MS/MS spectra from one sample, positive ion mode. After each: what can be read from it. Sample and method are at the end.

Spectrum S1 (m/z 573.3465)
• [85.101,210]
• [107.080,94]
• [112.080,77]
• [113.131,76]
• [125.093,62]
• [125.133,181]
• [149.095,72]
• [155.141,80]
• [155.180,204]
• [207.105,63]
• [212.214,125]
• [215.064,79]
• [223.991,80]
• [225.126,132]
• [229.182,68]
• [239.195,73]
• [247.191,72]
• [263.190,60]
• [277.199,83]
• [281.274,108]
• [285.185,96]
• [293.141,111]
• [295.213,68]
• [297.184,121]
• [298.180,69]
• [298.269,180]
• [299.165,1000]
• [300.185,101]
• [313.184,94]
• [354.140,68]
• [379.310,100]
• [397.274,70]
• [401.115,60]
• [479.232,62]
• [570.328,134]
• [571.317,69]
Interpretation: By mass alone: 155.180 C11H23+, 125.133 C9H17+, 113.131 C8H17+, 85.101 C6H13+. No confident formula. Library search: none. RT = 303 s

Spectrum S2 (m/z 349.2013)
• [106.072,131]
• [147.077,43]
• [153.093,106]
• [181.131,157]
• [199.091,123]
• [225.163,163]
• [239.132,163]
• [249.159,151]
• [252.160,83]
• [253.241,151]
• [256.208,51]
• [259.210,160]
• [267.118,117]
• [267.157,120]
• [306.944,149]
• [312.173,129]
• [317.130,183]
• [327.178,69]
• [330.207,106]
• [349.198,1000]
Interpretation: Best ion formula, uncertain: C20H29O5+. This scan alone may not settle the call. Much of the strong signal is not assigned to this ion. RT = 240 s

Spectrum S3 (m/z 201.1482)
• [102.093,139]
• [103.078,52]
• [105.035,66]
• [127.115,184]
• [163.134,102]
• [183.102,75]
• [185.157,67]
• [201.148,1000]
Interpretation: The ion is C11H21O3+. Another ion of the same compound would help confirm this. RT = 253 s

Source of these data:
Organism: Homo sapiens
Mass spectrometer: maXis
Study design: Skin swabs from the faces of 6 volunteers were profiled by MS/MS before and during daily use of a facial cleanser. Samples came from several face locations at a washout baseline and at several times after first use and after 2 weeks of use. The design tests how the cleanser changes the skin chemistry over time.
Preparation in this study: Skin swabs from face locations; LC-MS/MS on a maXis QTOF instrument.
Treatment: Colgate facial cleanser
Time: day 14, 24 hours after use
Material: facial skin swab
Study: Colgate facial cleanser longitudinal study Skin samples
Keywords: Facial cleanser, skin, temporal
